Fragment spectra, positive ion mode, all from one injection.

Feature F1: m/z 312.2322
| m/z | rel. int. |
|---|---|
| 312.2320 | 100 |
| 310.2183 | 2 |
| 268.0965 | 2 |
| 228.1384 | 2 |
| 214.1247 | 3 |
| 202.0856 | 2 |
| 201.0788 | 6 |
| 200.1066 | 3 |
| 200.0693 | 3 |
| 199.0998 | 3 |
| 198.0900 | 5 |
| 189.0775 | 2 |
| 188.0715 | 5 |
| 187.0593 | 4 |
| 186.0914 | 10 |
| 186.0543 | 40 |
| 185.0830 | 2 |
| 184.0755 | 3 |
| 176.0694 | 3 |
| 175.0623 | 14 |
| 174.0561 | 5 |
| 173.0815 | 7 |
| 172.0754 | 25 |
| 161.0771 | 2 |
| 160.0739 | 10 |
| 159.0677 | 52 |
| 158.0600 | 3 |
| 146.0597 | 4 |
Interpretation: C21H30NO+; most likely C21H29NO as [M+H]+. No structure assigned. Estimated probability 0.76. tR 427 s.
Peak formulas, by exact mass: 146.0597 C9H8NO+ (C12H22 lost); 158.0600 C10H8NO+ (C11H22 lost); 172.0754 C11H10NO+ (C10H20 lost); 184.0755 C12H10NO+ (C9H20 lost); 186.0914 C12H12NO+ (C9H18 lost); 198.0900 C13H12NO+ (C8H18 lost); 200.1066 C13H14NO+ (C8H16 lost); 228.1384 C15H18NO+ (C6H12 lost); 312.2320 C21H30NO+ precursor
Chance of each structure for C21H29NO [M+H]+: 8% CCCCCCCCC=CCCc1cc(=O)c2ccccc2[nH]1 (in silico); 8% 2-(3'-(2'-hexylcyclopropyl)propyl)-4-hydroxyquinoline, CCCCCCC1CC1CCCc1cc(=O)c2ccccc2[nH]1; 84% other

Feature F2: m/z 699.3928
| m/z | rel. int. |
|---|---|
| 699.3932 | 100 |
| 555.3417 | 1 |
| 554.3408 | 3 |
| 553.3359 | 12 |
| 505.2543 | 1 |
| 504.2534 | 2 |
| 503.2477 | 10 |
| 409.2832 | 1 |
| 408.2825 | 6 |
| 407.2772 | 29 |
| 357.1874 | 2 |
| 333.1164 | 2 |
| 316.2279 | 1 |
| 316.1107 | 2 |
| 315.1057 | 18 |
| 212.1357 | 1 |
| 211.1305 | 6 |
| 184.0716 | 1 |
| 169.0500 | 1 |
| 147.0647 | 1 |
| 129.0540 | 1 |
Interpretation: C34H60NaO13+; most likely C34H60O13 as [M+Na]+. No structure assigned. Estimated probability 0.99. tR 429 s.
Peak formulas, by exact mass: 169.0500 C8H9O4+; 211.1305 C10H20NaO3+; 699.3932 C34H60NaO13+ precursor
Chance of each structure for C34H60O13 [M+Na]+: 12% CCCCCCCC=CC(CC(=O)O)OC(=O)CC(CCCCCCC)OC1OC(C)C(O)C(O)C1OC1OC(C)C(O)C(O)C1O (in silico); 88% other

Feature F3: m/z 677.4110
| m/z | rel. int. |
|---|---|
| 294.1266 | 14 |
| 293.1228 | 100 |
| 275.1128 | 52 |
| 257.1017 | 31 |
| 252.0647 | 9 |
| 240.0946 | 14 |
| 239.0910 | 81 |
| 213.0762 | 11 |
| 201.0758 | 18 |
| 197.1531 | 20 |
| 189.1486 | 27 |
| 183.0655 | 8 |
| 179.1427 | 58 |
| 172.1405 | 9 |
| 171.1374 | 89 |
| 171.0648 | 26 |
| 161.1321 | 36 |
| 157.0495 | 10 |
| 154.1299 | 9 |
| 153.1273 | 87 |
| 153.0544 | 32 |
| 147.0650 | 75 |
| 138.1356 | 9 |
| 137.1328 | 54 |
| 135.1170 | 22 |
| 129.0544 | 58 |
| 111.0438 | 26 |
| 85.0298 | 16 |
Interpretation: C34H61O13+; most likely C34H60O13 as [M+H]+. No structure assigned. Estimated probability 0.81. tR 430 s.
Peak formulas, by exact mass: 111.0438 C6H7O2+; 129.0544 C6H9O3+; 135.1170 C10H15+; 137.1328 C10H17+; 147.0650 C6H11O4+; 153.0544 C8H9O3+; 153.1273 C10H17O+; 157.0495 C7H9O4+; 161.1321 C12H17+; 171.0648 C8H11O4+; 171.1374 C10H19O2+; 179.1427 C12H19O+; 183.0655 C9H11O4+; 189.1486 C10H21O3+; 197.1531 C12H21O2+; 201.0758 C9H13O5+; 213.0762 C10H13O5+; 239.0910 C12H15O5+; 257.1017 C12H17O6+; 275.1128 C12H19O7+; 293.1228 C12H21O8+
Chance of each structure for C34H60O13 [M+H]+: 10% CCCCCCCC=CC(CC(=O)O)OC(=O)CC(CCCCCCC)OC1OC(C)C(O)C(O)C1OC1OC(C)C(O)C(O)C1O (in silico); 3% CCCCCC=CCCC(CC(=O)OC(CCCCCCC)CC(=O)O)OC1OC(C)C(O)C(O)C1OC1OC(C)C(O)C(O)C1O; 87% other

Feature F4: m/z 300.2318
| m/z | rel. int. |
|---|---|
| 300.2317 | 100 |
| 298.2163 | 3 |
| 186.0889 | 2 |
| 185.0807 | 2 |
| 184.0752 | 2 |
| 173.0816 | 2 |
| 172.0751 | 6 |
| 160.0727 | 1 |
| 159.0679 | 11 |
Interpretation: Tentatively 2-Undecyl-4(1H)-quinolinone, CCCCCCCCCCCc1cc(=O)c2ccccc2[nH]1 or a related isomer (C20H29NO, [M+H]+). Estimated probability 0.68. tR 430 s.
Peak formulas, by exact mass: 172.0751 C11H10NO+ (C9H20 lost); 300.2317 C20H30NO+ precursor
Chance of each structure for C20H29NO [M+H]+: 68% 2-Undecyl-4(1H)-quinolinone, CCCCCCCCCCCc1cc(=O)c2ccccc2[nH]1; 32% other

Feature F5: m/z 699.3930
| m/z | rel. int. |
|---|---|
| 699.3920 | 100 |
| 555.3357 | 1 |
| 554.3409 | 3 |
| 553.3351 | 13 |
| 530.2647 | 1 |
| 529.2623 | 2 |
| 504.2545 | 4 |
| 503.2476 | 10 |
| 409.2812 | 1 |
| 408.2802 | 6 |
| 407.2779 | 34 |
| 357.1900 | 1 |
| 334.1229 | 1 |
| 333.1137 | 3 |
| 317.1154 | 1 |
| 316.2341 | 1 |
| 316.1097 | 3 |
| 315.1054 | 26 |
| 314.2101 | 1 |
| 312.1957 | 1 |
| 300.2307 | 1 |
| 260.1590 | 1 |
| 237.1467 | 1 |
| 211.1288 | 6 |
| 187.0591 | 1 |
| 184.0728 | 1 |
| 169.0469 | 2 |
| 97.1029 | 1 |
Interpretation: C34H60NaO13+; most likely C34H60O13 as [M+Na]+. No structure assigned. Estimated probability 0.98. tR 431 s.
Peak formulas, by exact mass: 169.0469 C6H10NaO4+; 211.1288 C10H20NaO3+; 553.3351 C28H50NaO9+ (C6H10O4 lost); 699.3920 C34H60NaO13+ precursor
Chance of each structure for C34H60O13 [M+Na]+: 12% CCCCCCCC=CC(CC(=O)O)OC(=O)CC(CCCCCCC)OC1OC(C)C(O)C(O)C1OC1OC(C)C(O)C(O)C1O (in silico); 88% other

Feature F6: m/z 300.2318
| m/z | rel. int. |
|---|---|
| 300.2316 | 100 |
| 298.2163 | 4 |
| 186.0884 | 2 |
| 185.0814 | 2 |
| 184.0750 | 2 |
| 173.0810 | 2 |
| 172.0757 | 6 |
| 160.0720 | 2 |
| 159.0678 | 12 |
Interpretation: Tentatively 2-Undecyl-4(1H)-quinolinone, CCCCCCCCCCCc1cc(=O)c2ccccc2[nH]1 or a related isomer (C20H29NO, [M+H]+). Likely class: Quinolines and derivatives. Estimated probability 0.68. tR 432 s.
Peak formulas, by exact mass: 172.0757 C11H10NO+ (C9H20 lost); 300.2316 C20H30NO+ precursor
Chance of each structure for C20H29NO [M+H]+: 68% 2-Undecyl-4(1H)-quinolinone, CCCCCCCCCCCc1cc(=O)c2ccccc2[nH]1; 32% other

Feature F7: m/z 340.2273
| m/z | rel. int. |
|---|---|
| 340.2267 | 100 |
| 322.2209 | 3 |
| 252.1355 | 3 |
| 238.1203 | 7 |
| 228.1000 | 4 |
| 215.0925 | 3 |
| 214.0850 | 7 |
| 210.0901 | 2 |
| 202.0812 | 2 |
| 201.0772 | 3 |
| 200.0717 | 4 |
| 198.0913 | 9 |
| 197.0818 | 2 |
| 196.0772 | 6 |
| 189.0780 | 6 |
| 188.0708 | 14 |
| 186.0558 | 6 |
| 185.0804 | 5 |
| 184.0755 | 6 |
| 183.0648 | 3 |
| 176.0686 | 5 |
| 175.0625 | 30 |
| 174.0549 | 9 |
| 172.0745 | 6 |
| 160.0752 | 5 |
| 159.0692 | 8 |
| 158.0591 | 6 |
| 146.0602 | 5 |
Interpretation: Best ion formula, uncertain: C22H30NO2+. Estimated probability 0.53. tR 432 s.
Peak formulas, by exact mass: 146.0602 C9H8NO+ (C13H22O lost); 158.0591 C10H8NO+ (C12H22O lost); 160.0752 C10H10NO+ (C12H20O lost); 172.0745 C11H10NO+ (C11H20O lost); 174.0549 C10H8NO2+ (C12H22 lost); 184.0755 C12H10NO+ (C10H20O lost); 186.0558 C11H8NO2+ (C11H22 lost); 188.0708 C11H10NO2+ (C11H20 lost); 198.0913 C13H12NO+ (C9H18O lost); 200.0717 C12H10NO2+ (C10H20 lost); 210.0901 C14H12NO+ (C8H18O lost); 214.0850 C13H12NO2+ (C9H18 lost); 228.1000 C14H14NO2+ (C8H16 lost); 340.2267 C22H30NO2+ precursor
Chance of each structure for C22H29NO2 [M+H]+: 15% CCCCCC=CCC=CCCCc1cc(O)c2ccccc2[n+]1[O-] (in silico); 85% other

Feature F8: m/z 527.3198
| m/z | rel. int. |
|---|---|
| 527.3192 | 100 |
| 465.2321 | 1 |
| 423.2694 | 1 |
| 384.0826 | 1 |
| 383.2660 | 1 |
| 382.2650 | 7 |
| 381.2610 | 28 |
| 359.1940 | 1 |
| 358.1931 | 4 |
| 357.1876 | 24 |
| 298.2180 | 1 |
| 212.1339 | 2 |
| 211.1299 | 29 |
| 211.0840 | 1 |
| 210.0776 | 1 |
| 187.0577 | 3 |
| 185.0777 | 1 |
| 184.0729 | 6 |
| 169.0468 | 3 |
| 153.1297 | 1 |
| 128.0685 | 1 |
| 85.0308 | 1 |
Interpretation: Likely Rha-C10-C10, CCCCCCCC(CC(=O)O)OC(=O)CC(CCCCCCC)OC1OC(C)C(O)C(O)C1O or a close isomer (C26H48O9, [M+Na]+). Likely class: Fatty Acyls. Estimated probability 0.81. tR 433 s.
Peak formulas, by exact mass: 169.0468 C6H10NaO4+; 187.0577 C6H12NaO5+; 211.1299 C10H20NaO3+; 381.2610 C20H38NaO5+ (C6H10O4 lost); 527.3192 C26H48NaO9+ precursor
Chance of each structure for C26H48O9 [M+Na]+: 81% Rha-C10-C10, CCCCCCCC(CC(=O)O)OC(=O)CC(CCCCCCC)OC1OC(C)C(O)C(O)C1O; 19% other

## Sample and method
Sample origin: Pseudomonas aeruginosa
Acquired on: impact
Sample metadata: medium: Romling artificial sputum medium; time: 72 h; porcine gastric mucin % w/v: 0.5; strain: PAO1; setting: static 24-well plate, 37 C
Dataset: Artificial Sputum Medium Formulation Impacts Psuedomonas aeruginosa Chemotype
